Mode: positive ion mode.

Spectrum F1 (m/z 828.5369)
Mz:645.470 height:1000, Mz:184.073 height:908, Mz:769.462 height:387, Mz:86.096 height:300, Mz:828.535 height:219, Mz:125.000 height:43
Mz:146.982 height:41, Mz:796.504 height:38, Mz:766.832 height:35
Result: Likely formula C44H78NO11P ([M+H]+, ion C44H79NO11P+). This scan alone may not settle the call. Confidence 0.72. tR 417 s.
Chance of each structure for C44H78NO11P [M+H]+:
CCCCCC=CCC1C(=CC2OC2CCCC(=O)OC(COC(=O)CCCCCCCCCCCCCCC)COP(=O)([O-])OCC[N+](C)(C)C)C(=O)CC1O: 30%
CCCCCCC=CCCCCCCCC(=O)OCC(COP(=O)([O-])OCC[N+](C)(C)C)OC(=O)CCCC=CCC1C(O)CC(=O)C1C=CC(O)CCCCC: 3%
CCCCCCC=CCCCCCCCC(=O)OC(COC(=O)CCCC=CCC1C(O)CC(=O)C1C=CC(O)CCCCC)COP(=O)([O-])OCC[N+](C)(C)C: 3%
none of these: 64%
Peak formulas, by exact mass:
828.535 precursor
769.462 C41H70O11P+ (C3H9N lost)
645.470 C32H70O10P+
125.000 C2H6O4P+
86.096 C5H12N+

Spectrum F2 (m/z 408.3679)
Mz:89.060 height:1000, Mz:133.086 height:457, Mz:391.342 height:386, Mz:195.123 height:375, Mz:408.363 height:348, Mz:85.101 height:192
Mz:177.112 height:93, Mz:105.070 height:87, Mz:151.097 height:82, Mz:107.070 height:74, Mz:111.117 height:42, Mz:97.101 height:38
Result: Tentatively 2-[2-[2-(2-tetradecoxyethoxy)ethoxy]ethoxy]ethanol, CCCCCCCCCCCCCCOCCOCCOCCOCCO or a related isomer (C22H46O5, [M+NH4]+). Confidence 0.68. tR 418 s.
Chance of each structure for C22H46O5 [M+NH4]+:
2-[2-[2-(2-tetradecoxyethoxy)ethoxy]ethoxy]ethanol, CCCCCCCCCCCCCCOCCOCCOCCOCCO: 68%
none of these: 32%
Peak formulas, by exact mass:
391.342 C22H47O5+ (NH3 lost)
195.123 C8H19O5+
151.097 C6H15O4+
111.117 C8H15+
107.070 C4H11O3+
105.070 C8H9+
85.101 C6H13+

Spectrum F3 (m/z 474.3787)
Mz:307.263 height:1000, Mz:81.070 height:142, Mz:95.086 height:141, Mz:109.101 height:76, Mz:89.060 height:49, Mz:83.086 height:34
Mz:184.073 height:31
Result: Likely formula C26H48O6 ([M+NH4]+, ion C26H52NO6+). Some main peaks are unassigned, so the spectrum may be mixed. tR 418 s.

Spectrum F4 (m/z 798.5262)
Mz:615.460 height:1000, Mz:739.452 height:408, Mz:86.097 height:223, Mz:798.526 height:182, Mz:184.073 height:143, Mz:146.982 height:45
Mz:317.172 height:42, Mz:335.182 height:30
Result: Best ion formula, uncertain: C41H78NNaO10P+. tR 418 s.
Peak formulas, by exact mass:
798.526 precursor
739.452 C38H69NaO10P+ (C3H9N lost)
146.982 C2H5NaO4P+
86.097 C5H12N+

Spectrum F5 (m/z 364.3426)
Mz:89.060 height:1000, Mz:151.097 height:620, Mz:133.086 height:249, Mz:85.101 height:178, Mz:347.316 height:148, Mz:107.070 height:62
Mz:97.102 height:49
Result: Tentatively 2-[2-(2-tetradecoxyethoxy)ethoxy]ethanol, CCCCCCCCCCCCCCOCCOCCOCCO or a related isomer (C20H42O4, [M+NH4]+). Confidence 0.61. tR 421 s.
Chance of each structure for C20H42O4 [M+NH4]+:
2-[2-(2-tetradecoxyethoxy)ethoxy]ethanol, CCCCCCCCCCCCCCOCCOCCOCCO: 61%
none of these: 39%
Peak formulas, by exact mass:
347.316 C20H43O4+ (NH3 lost)
151.097 C6H15O4+
107.070 C4H11O3+
97.102 C7H13+
85.101 C6H13+

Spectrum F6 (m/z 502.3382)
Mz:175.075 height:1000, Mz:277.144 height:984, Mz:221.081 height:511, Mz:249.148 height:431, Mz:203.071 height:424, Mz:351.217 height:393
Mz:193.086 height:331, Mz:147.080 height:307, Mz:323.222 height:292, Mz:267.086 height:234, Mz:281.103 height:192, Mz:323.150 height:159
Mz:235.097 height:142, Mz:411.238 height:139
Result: Not annotated. tR 426 s.

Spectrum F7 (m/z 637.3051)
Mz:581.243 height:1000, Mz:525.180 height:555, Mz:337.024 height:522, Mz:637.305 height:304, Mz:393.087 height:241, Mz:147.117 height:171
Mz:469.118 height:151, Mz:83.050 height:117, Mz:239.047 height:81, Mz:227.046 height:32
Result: Best ion formula, uncertain: C33H51O8P2+. Class: Organic phosphoric acids and derivatives. Confidence 0.77. tR 437 s.
Peak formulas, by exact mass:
637.305 precursor
581.243 C29H43O8P2+ (C4H8 lost)
525.180 C25H35O8P2+
469.118 C21H27O8P2+
393.087 C15H23O8P2+
337.024 C11H15O8P2+
239.047 C11H12O4P+
147.117 C11H15+

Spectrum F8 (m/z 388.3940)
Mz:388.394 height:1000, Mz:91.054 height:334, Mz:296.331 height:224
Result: [M]+ of C27H50N: N-Benzyldimethylstearyl ammonium, CCCCCCCCCCCCCCCCCC[N+](C)(C)Cc1ccccc1, or an isomer much like it. Confidence 0.97. tR 438 s.
Chance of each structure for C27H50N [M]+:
N-Benzyldimethylstearyl ammonium, CCCCCCCCCCCCCCCCCC[N+](C)(C)Cc1ccccc1: 97%
none of these: 3%
Peak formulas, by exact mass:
388.394 precursor
296.331 C20H42N+ (C7H8 lost)
91.054 C7H7+

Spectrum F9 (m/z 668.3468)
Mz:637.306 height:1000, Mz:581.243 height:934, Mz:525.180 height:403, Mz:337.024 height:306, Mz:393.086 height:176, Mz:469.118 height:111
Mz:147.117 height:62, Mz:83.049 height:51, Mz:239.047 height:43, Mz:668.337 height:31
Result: Neutral losses: CH5N to 637.306. Small ions: 147.117 C11H15+, 83.049 C5H7O+. Formula candidates: C34H54NO10S+ 0.48. tR 438 s.

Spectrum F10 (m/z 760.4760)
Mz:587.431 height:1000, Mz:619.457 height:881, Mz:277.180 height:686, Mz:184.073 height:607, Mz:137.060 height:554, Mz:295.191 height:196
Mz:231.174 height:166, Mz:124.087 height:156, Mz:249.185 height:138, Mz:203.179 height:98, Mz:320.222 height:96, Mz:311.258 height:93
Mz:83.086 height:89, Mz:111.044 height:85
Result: Neutral losses: C2H8NO4P to 619.457. Small ions: 124.087 C6H10N3+, 111.044 C6H7O2+, 83.086 C6H11+. tR 440 s.

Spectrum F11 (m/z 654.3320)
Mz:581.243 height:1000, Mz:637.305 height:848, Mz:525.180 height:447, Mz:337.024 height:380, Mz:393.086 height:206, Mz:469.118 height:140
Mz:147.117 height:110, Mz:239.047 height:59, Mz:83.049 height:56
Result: [M+NH4]+ of C33H50O8P2; best candidate, uncertain: CC(C)(C)c1ccc(OP2(=O)OCC3(CO2)COP(=O)(Oc2ccc(C(C)(C)C)cc2C(C)(C)C)OC3)c(C(C)(C)C)c1. Confidence 0.66. tR 442 s.
Chance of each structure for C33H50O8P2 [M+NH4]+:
CC(C)(C)c1ccc(OP2(=O)OCC3(CO2)COP(=O)(Oc2ccc(C(C)(C)C)cc2C(C)(C)C)OC3)c(C(C)(C)C)c1: 66%
none of these: 34%
Peak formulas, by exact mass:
637.305 C33H51O8P2+ (NH3 lost)
581.243 C29H43O8P2+ (C4H11N lost)
525.180 C25H35O8P2+
469.118 C21H27O8P2+
393.086 C15H23O8P2+
337.024 C11H15O8P2+
239.047 C11H12O4P+
147.117 C11H15+
83.049 C5H7O+

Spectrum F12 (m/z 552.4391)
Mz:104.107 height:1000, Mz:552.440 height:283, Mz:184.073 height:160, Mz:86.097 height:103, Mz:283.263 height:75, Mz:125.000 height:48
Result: A weak lead: LPC O-21:0, C29H62NO6P, [M+H]+. Confidence 0.68. tR 445 s.
Peak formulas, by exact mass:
552.440 precursor
283.263 C18H35O2+
125.000 C2H6O4P+
104.107 C5H14NO+
86.097 C5H12N+

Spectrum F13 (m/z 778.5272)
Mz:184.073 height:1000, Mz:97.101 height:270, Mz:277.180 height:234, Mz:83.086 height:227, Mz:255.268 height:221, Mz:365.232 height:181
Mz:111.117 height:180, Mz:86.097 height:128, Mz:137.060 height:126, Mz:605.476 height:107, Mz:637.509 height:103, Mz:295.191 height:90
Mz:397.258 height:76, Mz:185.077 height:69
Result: Neutral losses: C2H8NO4P to 637.509. Small ions: 111.117 C8H15+, 97.101 C7H13+, 86.097 C5H12N+, 83.086 C6H11+. tR 448 s.

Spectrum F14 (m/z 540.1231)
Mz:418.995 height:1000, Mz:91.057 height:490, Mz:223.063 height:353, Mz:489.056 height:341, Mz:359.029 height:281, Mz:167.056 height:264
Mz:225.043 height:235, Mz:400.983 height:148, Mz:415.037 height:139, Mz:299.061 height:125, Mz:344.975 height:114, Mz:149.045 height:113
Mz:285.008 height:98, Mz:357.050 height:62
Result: Reads as siloxane background ion. Confidence 0.95. tR 451 s.

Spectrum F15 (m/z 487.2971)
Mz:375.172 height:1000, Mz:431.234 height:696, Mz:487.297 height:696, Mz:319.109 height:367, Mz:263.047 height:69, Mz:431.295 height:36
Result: [M+H]+ of C29H43O4P; best candidate, uncertain: CC(C)(C)c1cc2c(c(C(C)(C)C)c1)OP(=O)(O)Oc1c(cc(C(C)(C)C)cc1C(C)(C)C)C2. Confidence 0.53. tR 452 s.
Chance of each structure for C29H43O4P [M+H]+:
CC(C)(C)c1cc2c(c(C(C)(C)C)c1)OP(=O)(O)Oc1c(cc(C(C)(C)C)cc1C(C)(C)C)C2: 53%
CC(C)(C)c1ccc2c(C(C)(C)C)c1Cc1c(C(C)(C)C)ccc(c1C(C)(C)C)OP(=O)(O)O2: 4%
COP1(=O)Oc2c(cc(C(C)(C)C)cc2C(C)(C)C)-c2cc(C(C)(C)C)cc(C(C)(C)C)c2O1: 4%
CC(C)(C)c1cc2c(c(C(C)(C)C)c1)Cc1c(cc(C(C)(C)C)cc1C(C)(C)C)OP(=O)(O)O2: 4%
none of these: 35%
Peak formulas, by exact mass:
487.297 precursor
431.234 C25H36O4P+ (C4H8 lost)
375.172 C21H28O4P+
319.109 C17H20O4P+
263.047 C13H12O4P+

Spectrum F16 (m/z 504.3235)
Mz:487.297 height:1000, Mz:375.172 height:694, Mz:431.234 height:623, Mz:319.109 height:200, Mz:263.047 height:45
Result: [M+NH4]+ of C29H43O4P; best candidate, uncertain: CC(C)(C)c1cc2c(c(C(C)(C)C)c1)OP(=O)(O)Oc1c(cc(C(C)(C)C)cc1C(C)(C)C)C2. Confidence 0.62. tR 453 s.
Chance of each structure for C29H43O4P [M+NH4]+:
CC(C)(C)c1cc2c(c(C(C)(C)C)c1)OP(=O)(O)Oc1c(cc(C(C)(C)C)cc1C(C)(C)C)C2: 62%
none of these: 38%
Peak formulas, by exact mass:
487.297 C29H44O4P+ (NH3 lost)
431.234 C25H36O4P+ (C4H11N lost)
375.172 C21H28O4P+
319.109 C17H20O4P+
263.047 C13H12O4P+

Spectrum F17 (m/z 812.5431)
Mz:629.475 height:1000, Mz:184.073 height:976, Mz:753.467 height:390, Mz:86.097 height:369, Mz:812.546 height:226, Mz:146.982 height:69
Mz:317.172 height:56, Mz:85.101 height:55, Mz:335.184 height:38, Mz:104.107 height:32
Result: Likely formula C44H78NO10P ([M+H]+, ion C44H79NO10P+). Confidence 0.76. tR 453 s.
Peak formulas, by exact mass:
812.546 precursor
629.475 C32H70O9P+
317.172 C12H30O7P+
86.097 C5H12N+
85.101 C6H13+

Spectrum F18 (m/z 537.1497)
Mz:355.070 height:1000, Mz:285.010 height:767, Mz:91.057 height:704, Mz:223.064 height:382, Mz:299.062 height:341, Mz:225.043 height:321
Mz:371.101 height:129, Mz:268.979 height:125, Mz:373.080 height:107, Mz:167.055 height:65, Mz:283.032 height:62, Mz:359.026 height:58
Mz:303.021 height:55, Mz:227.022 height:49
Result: Reads as siloxane background ion. Confidence 0.95. tR 456 s.

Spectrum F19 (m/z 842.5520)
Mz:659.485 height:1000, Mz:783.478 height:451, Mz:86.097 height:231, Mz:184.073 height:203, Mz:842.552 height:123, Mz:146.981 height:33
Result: Neutral losses: C3H9N to 783.478. Small ions: 86.097 C5H12N+. tR 458 s.

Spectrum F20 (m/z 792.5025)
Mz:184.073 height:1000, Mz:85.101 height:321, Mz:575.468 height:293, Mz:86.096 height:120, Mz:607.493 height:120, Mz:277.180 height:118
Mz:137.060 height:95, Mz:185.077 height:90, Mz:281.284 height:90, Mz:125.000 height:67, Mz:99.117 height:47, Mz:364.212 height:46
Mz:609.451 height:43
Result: A weak lead: PS 34:2;O2, C40H74NO12P, [M+H]+. Confidence 0.61. tR 460 s.
Peak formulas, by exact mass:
607.493 C37H67O6+
575.468 C36H63O5+
364.212 C20H30NO5+
281.284 C19H37O+
277.180 C17H25O3+
137.060 C8H9O2+
125.000 C2H6O4P+
99.117 C7H15+
86.096 C5H12N+
85.101 C6H13+

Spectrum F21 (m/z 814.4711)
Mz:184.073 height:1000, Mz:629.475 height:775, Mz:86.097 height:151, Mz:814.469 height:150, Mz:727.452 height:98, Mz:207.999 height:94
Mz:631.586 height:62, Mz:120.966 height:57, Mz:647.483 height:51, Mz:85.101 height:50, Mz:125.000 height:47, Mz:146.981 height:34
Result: Small ions: 86.097 C5H12N+, 85.101 C6H13+. tR 461 s.

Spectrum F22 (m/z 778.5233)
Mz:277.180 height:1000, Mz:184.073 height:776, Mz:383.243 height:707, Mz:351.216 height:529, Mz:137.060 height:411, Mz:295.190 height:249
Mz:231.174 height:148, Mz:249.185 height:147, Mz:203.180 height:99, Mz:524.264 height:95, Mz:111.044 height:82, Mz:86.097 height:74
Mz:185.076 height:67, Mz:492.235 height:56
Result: Small ions: 111.044 C6H7O2+, 86.097 C5H12N+. tR 471 s.

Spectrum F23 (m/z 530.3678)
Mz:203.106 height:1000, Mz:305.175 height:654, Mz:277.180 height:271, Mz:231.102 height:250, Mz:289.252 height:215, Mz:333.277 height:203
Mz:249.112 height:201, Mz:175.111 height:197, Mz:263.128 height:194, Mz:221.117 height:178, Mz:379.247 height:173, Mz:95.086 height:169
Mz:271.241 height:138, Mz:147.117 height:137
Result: Likely formula C28H48O8 ([M+NH4]+, ion C28H52NO8+). This scan alone may not settle the call. Confidence 0.72. tR 471 s.
Peak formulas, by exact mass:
289.252 C20H33O+
277.180 C17H25O3+
271.241 C20H31+
263.128 C15H19O4+
249.112 C14H17O4+
231.102 C14H15O3+
221.117 C13H17O3+
203.106 C13H15O2+
175.111 C12H15O+
147.117 C11H15+
95.086 C7H11+

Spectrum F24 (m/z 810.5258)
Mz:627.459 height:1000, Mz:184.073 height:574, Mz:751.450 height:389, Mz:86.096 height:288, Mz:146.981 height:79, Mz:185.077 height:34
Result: Neutral losses: C3H9N to 751.450. Small ions: 86.096 C5H12N+. tR 475 s.

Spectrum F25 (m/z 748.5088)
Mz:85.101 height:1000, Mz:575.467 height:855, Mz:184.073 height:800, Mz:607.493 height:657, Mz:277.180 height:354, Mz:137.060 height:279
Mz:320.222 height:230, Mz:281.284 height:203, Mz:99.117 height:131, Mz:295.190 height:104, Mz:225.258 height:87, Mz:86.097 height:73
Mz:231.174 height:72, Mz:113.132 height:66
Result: Small ions: 113.132 C8H17+, 99.117 C7H15+, 86.097 C5H12N+, 85.101 C6H13+. tR 479 s.

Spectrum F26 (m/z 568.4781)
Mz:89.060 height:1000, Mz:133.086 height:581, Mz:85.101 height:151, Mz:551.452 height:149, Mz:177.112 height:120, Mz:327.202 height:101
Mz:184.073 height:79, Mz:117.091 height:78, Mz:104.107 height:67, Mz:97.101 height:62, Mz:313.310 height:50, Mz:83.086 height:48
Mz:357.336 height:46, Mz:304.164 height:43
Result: Tentatively CCCCCCCCCCCCCCCCOCCOCCOCCOCCOCCOCCOCCO or a related isomer (C30H62O8, [M+NH4]+). Class: Organooxygen compounds. Confidence 0.69. tR 482 s.
Chance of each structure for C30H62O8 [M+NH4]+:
CCCCCCCCCCCCCCCCOCCOCCOCCOCCOCCOCCOCCO: 69%
none of these: 31%
Peak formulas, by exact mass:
551.452 C30H63O8+ (NH3 lost)
327.202 C14H31O8+
117.091 C6H13O2+
97.101 C7H13+
85.101 C6H13+
83.086 C6H11+

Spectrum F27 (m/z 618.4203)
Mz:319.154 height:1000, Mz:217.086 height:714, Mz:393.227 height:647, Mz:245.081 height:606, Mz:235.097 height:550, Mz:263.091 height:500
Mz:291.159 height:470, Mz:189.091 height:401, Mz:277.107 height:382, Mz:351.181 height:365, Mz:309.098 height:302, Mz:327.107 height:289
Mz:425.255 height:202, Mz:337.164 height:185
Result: Unknown. tR 483 s.

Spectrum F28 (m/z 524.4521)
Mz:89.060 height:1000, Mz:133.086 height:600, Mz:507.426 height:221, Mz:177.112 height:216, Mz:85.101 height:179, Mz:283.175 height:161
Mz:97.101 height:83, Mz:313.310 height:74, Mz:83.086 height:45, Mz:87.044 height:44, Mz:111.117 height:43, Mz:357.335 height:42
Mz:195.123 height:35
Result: Tentatively CCCCCCCCCCCCCCCCOCCOCCOCCOCCOCCOCCO or a related isomer (C28H58O7, [M+NH4]+). Confidence 0.57. tR 485 s.
Chance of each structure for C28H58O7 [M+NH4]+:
CCCCCCCCCCCCCCCCOCCOCCOCCOCCOCCOCCO: 57%
none of these: 43%
Peak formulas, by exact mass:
507.426 C28H59O7+ (NH3 lost)
283.175 C12H27O7+
111.117 C8H15+
97.101 C7H13+
87.044 C4H7O2+
85.101 C6H13+
83.086 C6H11+

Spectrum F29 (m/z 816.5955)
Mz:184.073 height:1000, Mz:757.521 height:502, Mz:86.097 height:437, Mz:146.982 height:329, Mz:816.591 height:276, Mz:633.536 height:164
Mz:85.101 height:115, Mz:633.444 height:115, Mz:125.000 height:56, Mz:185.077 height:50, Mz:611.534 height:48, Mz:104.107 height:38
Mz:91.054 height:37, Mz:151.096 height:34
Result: Neutral losses: C3H9N to 757.521. Small ions: 86.097 C5H12N+, 85.101 C6H13+. tR 486 s.

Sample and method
Source: Tunicata
Acquired on: Q Exactive
Preparation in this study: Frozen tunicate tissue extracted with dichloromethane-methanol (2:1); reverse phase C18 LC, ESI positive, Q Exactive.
Material: tunicate tissue
Method: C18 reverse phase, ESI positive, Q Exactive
Strain: Didemnum sp - Yellow
Extract: dichloromethane-methanol (2:1)
Dataset: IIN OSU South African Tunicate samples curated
